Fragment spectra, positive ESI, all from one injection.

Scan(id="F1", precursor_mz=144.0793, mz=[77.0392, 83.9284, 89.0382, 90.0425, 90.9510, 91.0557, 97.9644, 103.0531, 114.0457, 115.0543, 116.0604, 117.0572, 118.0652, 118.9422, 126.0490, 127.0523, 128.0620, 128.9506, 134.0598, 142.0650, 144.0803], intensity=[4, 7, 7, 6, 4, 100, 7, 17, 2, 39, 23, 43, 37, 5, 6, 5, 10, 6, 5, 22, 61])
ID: By mass alone: 142.0650 C10H8N+, 118.0652 C8H8N+, 115.0543 C9H7+, 89.0382 C7H5+. No formula scored well. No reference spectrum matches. It comes off at 129 s.

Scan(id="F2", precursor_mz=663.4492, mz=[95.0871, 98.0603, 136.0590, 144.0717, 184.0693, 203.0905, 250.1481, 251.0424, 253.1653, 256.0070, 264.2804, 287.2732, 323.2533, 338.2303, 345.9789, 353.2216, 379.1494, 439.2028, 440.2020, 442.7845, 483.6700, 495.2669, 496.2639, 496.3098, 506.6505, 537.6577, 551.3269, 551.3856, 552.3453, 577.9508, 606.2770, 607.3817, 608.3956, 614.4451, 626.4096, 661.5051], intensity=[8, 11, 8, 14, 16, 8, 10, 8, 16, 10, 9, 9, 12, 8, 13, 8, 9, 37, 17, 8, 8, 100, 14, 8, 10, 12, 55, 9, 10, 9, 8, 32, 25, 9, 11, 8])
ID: Tentatively Tris(2,4-di-tert-butylphenyl)phosphate, CC(C)(C)c1ccc(OP(=O)(Oc2ccc(C(C)(C)C)cc2C(C)(C)C)Oc2ccc(C(C)(C)C)cc2C(C)(C)C)c(C(C)(C)C)c1 (C42H63O4P, [M+H]+). This scan alone may not settle the call. Estimated probability 0.69. It comes off at 391 s.
Annotated peaks: 608.3956 C38H57O4P+•; 551.3269 C34H48O4P+; 495.2669 C30H40O4P+; 439.2028 C26H32O4P+; 287.2732 C21H35+
Chance of each structure for C42H63O4P [M+H]+: Tris(2,4-di-tert-butylphenyl)phosphate, CC(C)(C)c1ccc(OP(=O)(Oc2ccc(C(C)(C)C)cc2C(C)(C)C)Oc2ccc(C(C)(C)C)cc2C(C)(C)C)c(C(C)(C)C)c1 0.69; something else 0.31

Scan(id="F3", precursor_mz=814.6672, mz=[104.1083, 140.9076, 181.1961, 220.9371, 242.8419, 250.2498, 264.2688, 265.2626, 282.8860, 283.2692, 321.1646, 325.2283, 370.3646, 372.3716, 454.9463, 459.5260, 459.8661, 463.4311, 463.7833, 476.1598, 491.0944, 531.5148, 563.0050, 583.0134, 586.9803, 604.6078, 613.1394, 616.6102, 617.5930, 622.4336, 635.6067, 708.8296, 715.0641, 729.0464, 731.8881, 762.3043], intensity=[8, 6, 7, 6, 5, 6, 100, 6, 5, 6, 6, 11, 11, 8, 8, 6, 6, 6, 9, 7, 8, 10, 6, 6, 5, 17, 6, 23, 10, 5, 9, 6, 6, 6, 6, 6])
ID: Ion formula probably C47H93NO7P+. This ion alone may not settle the call. Estimated probability 0.55. It comes off at 368 s.
Annotated peaks: 617.5930 C44H75N+•; 531.5148 C36H67O2+; 264.2688 C18H34N+; 181.1961 C13H25+

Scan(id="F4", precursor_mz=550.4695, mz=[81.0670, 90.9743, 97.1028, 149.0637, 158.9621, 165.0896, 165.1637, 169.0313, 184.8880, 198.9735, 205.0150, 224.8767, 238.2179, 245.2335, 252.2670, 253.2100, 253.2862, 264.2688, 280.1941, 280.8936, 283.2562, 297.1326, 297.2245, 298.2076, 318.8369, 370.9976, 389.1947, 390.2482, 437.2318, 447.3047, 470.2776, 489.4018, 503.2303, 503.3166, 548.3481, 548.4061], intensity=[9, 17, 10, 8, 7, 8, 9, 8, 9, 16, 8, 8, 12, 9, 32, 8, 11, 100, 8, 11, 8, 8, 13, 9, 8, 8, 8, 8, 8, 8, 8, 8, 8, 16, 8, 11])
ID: By mass alone: 165.1637 C12H21+. Formula candidates: C30H64NO7+ 0.19. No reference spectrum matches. It comes off at 420 s.

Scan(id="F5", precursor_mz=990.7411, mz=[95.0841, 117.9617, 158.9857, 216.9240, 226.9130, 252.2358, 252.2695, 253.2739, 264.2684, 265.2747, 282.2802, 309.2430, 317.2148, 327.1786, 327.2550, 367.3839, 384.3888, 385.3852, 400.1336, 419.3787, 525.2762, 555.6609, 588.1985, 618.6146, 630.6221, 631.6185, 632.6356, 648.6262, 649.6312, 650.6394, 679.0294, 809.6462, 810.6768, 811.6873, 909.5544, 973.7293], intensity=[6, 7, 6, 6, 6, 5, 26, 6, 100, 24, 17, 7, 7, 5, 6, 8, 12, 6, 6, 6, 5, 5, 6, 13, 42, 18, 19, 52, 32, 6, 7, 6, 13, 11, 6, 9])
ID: Ion formula probably C54H104NO14+. This scan alone may not settle the call. Estimated probability 0.77. It comes off at 399 s.
Annotated peaks: 810.6768 C48H92NO8+; 809.6462 C48H89O9+; 648.6262 C42H82NO3+; 632.6356 C42H82NO2+; 630.6221 C42H80NO2+; 618.6146 C41H80NO2+; 327.1786 C17H27O6+; 309.2430 C19H33O3+; 282.2802 C18H36NO+; 264.2684 C18H34N+; 252.2695 C17H34N+

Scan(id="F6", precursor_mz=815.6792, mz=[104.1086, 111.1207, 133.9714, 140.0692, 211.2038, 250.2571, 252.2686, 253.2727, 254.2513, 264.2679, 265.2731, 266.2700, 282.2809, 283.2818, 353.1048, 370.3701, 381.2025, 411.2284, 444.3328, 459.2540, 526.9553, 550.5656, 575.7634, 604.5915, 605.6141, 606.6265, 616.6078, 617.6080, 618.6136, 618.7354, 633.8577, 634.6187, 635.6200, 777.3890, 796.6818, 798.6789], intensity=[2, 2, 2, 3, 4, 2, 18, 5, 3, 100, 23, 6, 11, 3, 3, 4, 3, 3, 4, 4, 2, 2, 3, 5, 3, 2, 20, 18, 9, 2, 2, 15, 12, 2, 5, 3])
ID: A weak lead: HexCer 41:1;O3, C47H91NO9, [M+H]+. What was isolated is the M+1 isotope of that ion. Estimated probability 0.60. It comes off at 379 s.

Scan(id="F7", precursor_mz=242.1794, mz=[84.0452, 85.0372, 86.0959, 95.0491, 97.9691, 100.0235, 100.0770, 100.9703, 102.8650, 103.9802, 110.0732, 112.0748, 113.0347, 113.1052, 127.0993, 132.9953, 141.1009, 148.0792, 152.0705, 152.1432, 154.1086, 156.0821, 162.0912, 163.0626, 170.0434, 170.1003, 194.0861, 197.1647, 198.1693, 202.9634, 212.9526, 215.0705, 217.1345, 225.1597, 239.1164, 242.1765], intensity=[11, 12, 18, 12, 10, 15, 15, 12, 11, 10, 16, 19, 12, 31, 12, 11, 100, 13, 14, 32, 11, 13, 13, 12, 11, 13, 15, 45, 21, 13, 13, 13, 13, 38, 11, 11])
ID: No formula scored well. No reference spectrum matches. It comes off at 109 s.

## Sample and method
Instrument: maXis
Study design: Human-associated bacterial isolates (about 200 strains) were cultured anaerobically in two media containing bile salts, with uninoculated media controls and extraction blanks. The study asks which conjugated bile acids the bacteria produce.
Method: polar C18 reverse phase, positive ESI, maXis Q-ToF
Extract: methanol
Time: 72 h anaerobic incubation
Run type: medium control
Dataset: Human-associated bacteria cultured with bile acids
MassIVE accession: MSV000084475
